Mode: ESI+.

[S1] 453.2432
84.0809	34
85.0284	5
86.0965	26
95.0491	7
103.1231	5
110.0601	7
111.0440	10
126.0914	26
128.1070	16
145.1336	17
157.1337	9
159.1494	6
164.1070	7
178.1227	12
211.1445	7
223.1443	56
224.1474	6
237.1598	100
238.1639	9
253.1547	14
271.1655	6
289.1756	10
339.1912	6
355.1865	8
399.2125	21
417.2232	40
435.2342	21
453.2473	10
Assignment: Mass differences fit H2O to 435.2342, 2 H2O to 417.2232, 3 H2O to 399.2125. Formula candidates: C19H37N2O10+, score 0.58. If right, neutral C19H36N2O10, [M+H]+. Assuming C19H37N2O10+: assigned ions: 435.2342 C19H35N2O9+, 417.2232 C19H33N2O8+, 399.2125 C19H31N2O7+, 355.1865 C17H27N2O6+, 339.1912 C17H27N2O5+, 289.1756 C13H25N2O5+, 271.1655 C13H23N2O4+, 237.1598 C13H21N2O2+, 223.1443 C12H19N2O2+, 211.1445 C11H19N2O2+, 178.1227 C11H16NO+, 164.1070 C10H14NO+, 159.1494 C8H19N2O+, 157.1337 C8H17N2O+, 145.1336 C7H17N2O+, 128.1070 C7H14NO+, 126.0914 C7H12NO+, 111.0440 C6H7O2+, 110.0601 C6H8NO+, 103.1231 C5H15N2+, 95.0491 C6H7O+, 86.0965 C5H12N+, 85.0284 C4H5O2+, 84.0809 C5H10N+. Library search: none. Elutes at 0.4 min.

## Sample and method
Organism: Homo sapiens
Acquired on: Q Exactive
Study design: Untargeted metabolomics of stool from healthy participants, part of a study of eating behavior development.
Material: stool
Clinical group: healthy
Extract: ethanol-water (9:1)
Method: C18 RP-UHPLC, Q Exactive, positive mode
Project: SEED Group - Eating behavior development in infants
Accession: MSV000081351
